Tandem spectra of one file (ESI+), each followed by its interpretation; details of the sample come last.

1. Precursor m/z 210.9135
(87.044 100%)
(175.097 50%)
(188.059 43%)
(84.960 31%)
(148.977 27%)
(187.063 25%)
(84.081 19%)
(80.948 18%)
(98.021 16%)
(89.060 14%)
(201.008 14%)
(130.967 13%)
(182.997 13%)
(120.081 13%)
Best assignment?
Reads as inorganic or metal-containing ion. A better scan would help confirm this. Retention 39 s.

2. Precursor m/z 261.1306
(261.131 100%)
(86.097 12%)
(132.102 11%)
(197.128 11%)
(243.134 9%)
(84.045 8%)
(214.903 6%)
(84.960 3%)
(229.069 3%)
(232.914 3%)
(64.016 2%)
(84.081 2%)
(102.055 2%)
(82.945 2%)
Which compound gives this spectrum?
Low-mass fragments fit 132.102 C6H14NO2+, 102.055 C4H8NO2+, 86.097 C5H12N+, 84.081 C5H10N+, 84.045 C4H6NO+. Possible markers: 86.097 (leucine or isoleucine immonium), 84.081 (lysine or pipecolate immonium), 84.045 (glutamate or glutamine fragment). Retention 44 s.

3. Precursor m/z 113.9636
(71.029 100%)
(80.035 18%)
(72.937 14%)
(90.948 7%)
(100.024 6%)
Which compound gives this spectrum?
Reads as iron adduct ion (FeC2H4NO+). A better scan would help confirm this. Retention 45 s.

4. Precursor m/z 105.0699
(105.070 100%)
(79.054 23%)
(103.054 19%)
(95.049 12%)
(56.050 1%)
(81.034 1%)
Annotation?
Composition C8H9+; not identified further. Retention 42 s.

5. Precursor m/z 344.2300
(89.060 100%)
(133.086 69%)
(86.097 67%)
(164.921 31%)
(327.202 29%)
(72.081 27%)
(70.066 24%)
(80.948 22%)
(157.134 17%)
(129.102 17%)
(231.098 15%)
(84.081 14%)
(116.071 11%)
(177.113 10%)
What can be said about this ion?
Candidate ion formulas, none certain: C15H30N5O4+, score 0.59. The first would be C15H29N5O4 as [M+H]+. If C15H30N5O4+: assigned ions: 327.202 C15H27N4O4+, 157.134 C8H17N2O+, 129.102 C6H13N2O+, 116.071 C5H10NO2+, 86.097 C5H12N+, 84.081 C5H10N+, 72.081 C4H10N+, 70.066 C4H8N+. Retention 44 s.

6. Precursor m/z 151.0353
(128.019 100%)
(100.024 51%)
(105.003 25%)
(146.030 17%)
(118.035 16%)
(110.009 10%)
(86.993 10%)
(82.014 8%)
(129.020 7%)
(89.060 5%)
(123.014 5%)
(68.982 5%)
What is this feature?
Reads as magnesium adduct ion (MgC5H7N2O2+). Retention 38 s.

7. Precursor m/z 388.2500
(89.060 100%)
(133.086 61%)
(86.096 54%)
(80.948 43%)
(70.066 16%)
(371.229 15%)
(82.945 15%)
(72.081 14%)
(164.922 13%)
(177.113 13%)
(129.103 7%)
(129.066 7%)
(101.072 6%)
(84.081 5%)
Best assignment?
Low-mass fragments fit 129.103 C6H13N2O+, 129.066 C5H9N2O2+, 89.060 C4H9O2+, 86.096 C5H12N+, 72.081 C4H10N+, 70.066 C4H8N+. Possible markers: 89.060 (polyethylene glycol unit), 86.096 (leucine or isoleucine immonium), 70.066 (proline immonium). Candidate ion formulas, none certain: C20H38NO4S+, score 0.10. Retention 45 s.

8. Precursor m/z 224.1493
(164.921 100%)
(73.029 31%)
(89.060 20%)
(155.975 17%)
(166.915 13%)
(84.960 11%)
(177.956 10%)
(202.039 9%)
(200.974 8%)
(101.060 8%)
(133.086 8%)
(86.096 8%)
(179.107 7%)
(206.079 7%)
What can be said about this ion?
Composition C9H22NO5+; not identified further. A better scan would help confirm this. Much of the strong signal is not assigned to this ion. Retention 43 s.

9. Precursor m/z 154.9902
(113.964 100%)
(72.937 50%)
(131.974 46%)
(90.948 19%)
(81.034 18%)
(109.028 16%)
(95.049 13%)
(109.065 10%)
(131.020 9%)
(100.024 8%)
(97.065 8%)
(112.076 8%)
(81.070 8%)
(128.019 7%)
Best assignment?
Reads as iron adduct ion (FeC4H7N2O+). Retention 45 s.

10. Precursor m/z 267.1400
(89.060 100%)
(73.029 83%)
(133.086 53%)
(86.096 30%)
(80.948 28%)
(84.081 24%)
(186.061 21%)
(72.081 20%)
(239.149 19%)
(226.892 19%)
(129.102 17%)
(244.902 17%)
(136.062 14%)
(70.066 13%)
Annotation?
Low-mass fragments fit 136.062 C5H6N5+, 89.060 C4H9O2+, 73.029 C3H5O2+. Possible markers: 89.060 (polyethylene glycol unit). Retention 41 s.

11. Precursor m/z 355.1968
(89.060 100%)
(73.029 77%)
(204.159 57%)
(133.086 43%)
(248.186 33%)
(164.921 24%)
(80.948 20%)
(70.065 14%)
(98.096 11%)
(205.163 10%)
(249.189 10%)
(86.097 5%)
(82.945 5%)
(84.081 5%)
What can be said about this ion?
Low-mass fragments fit 98.096 C6H12N+, 89.060 C4H9O2+, 86.097 C5H12N+, 73.029 C3H5O2+, 70.065 C4H8N+. Possible markers: 89.060 (polyethylene glycol unit). Retention 43 s.

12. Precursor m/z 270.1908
(175.097 100%) "C8H15O4+ loss of C3H13NO2"
(87.044 48%) "C4H7O2+"
(164.921 17%)
(193.107 10%) "C8H17O5+ loss of C3H11NO"
(80.948 7%)
(224.933 7%)
(82.945 4%)
Identity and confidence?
Likely formula C11H24O6 ([M+NH4]+, ion C11H28NO6+). A better scan would help confirm this. Retention 39 s.

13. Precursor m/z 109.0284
(81.034 100%) "C5H5O+ loss of CO"
(109.028 31%) "precursor"
(105.003 25%)
(87.004 21%)
(100.024 16%)
(53.039 12%) "C4H5+ loss of C2O2"
(86.993 8%)
Best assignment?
Composition C6H5O2+; not identified further. A better scan would help confirm this. Retention 39 s.
Ranked candidates: 1,4-benzoquinone, O=C1C=CC(=O)C=C1 as [M+H]+ 0.46 | 1,2-Benzoquinone, O=C1C=CC=CC1=O as [M+H]+ 0.18 | Pyrogallol, Oc1cccc(O)c1O as [M+H-H2O]+ 0.04 | 5-Hydroxymethyl-2-furancarboxaldehyde, O=Cc1ccc(CO)o1 as [M+H-H2O]+ 0.03 | not listed 0.29

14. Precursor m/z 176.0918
(148.097 100%) "C6H14NO3+ loss of CO"
(87.044 73%) "C4H7O2+ loss of C3H7NO2"
(158.081 45%) "C7H12NO3+ loss of H2O"
(104.071 44%) "C4H10NO2+ loss of C3H4O2"
(128.951 43%)
(128.071 38%) "C6H10NO2+ loss of CH4O2"
(146.961 31%)
(176.092 30%) "precursor"
(80.948 22%)
(125.003 22%)
(135.945 19%)
(64.016 16%)
(153.937 15%)
(57.034 12%) "C3H5O+"
Annotation?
Best ion formula, uncertain: C7H14NO4+. Retention 45 s.

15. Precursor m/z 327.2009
(89.060 100%) "C4H9O2+ (*CCOCCO)"
(133.086 49%)
(80.948 17%)
(177.112 9%) "C8H17O4+ (*CCOCCOCCOCCO)"
(283.173 7%)
(164.920 6%)
(280.884 6%)
(146.118 6%)
(87.044 5%) "C4H7O2+"
(73.029 4%) "C3H5O2+"
Identity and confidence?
Likely heptaethylene glycol, OCCOCCOCCOCCOCCOCCOCCO (C14H30O8, [M+H]+). A better scan would help confirm this. Retention 44 s.
Ranked candidates for C14H30O8 [M+H]+: heptaethylene glycol, OCCOCCOCCOCCOCCOCCOCCO 0.82 | not listed 0.18

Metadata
Source given for the study: environmental samples
Mass spectrometer: Q Exactive
Preparation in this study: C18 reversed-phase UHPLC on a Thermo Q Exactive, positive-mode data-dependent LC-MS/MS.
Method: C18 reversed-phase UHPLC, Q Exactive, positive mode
Study: EMP 500 Metabolomics
Repository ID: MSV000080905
